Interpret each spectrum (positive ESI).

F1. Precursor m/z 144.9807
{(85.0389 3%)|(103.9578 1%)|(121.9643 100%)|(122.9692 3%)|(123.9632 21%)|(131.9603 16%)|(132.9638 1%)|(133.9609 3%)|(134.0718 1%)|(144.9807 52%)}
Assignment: Likely inorganic or metal-containing ion. Retention 860 s.

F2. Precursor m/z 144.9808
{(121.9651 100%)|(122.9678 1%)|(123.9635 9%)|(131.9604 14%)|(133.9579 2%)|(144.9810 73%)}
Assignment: Likely inorganic or metal-containing ion. A better scan would help confirm this. Retention 875 s.

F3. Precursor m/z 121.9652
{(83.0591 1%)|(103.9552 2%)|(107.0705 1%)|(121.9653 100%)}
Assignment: Likely inorganic or metal-containing ion. A better scan would help confirm this. Retention 875 s.

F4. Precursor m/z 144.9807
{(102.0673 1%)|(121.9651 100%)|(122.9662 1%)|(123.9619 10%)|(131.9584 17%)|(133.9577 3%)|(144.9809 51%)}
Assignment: Likely inorganic or metal-containing ion. A better scan would help confirm this. Retention 865 s.

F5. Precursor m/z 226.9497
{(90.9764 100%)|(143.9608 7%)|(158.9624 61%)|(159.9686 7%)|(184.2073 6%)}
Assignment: Probably not a sample metabolite as such: salt cluster ion, C3H3O6Na4+. A better scan would help confirm this. Retention 870 s.

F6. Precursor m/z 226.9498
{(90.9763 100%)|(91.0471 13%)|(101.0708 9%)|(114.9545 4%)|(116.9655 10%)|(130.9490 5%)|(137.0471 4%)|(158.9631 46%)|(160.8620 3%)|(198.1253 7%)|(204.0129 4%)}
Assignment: Probably not a sample metabolite as such: salt cluster ion, C3HO4F3Na3+. A better scan would help confirm this. Retention 873 s.

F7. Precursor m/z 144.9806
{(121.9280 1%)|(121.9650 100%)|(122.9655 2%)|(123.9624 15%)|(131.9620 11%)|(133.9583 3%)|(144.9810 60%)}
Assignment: Likely inorganic or metal-containing ion. A better scan would help confirm this. Retention 861 s.

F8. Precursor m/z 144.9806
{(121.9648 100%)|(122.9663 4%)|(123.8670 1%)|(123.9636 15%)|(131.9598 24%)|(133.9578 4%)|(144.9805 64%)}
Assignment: Likely inorganic or metal-containing ion. A better scan would help confirm this. Retention 862 s.

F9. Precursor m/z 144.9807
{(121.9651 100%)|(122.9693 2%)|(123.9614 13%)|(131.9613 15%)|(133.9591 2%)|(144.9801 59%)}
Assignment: Likely inorganic or metal-containing ion. A better scan would help confirm this. Retention 867 s.

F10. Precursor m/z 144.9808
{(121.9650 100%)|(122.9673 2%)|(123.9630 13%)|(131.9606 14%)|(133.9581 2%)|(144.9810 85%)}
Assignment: Likely inorganic or metal-containing ion. A better scan would help confirm this. Retention 877 s.

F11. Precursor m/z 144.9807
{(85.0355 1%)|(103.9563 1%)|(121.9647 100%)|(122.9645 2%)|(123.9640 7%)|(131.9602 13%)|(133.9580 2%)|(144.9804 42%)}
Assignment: Likely inorganic or metal-containing ion. A better scan would help confirm this. Retention 863 s.

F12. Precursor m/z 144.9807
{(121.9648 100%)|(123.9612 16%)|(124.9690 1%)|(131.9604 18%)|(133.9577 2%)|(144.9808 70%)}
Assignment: Likely inorganic or metal-containing ion. A better scan would help confirm this. Retention 866 s.

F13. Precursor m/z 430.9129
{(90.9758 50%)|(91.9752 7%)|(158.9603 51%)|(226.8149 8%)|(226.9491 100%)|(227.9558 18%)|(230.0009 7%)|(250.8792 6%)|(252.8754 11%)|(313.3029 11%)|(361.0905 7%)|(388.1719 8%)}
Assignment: Likely inorganic or metal-containing ion. Retention 874 s.

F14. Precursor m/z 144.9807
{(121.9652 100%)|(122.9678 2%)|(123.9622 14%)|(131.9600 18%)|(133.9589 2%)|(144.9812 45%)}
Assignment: Likely inorganic or metal-containing ion. A better scan would help confirm this. Retention 868 s.

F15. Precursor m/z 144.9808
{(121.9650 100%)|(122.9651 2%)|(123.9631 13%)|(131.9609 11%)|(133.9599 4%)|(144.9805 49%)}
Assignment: Likely inorganic or metal-containing ion. A better scan would help confirm this. Retention 869 s.

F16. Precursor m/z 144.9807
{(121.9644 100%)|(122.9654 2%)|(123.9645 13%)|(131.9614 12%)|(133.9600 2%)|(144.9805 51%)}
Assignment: Likely inorganic or metal-containing ion. A better scan would help confirm this. Retention 864 s.

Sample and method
Species: Citrus sinensis
Instrument: maXis 4G
Extract: ethanol (100%)
Material: leaf
Study: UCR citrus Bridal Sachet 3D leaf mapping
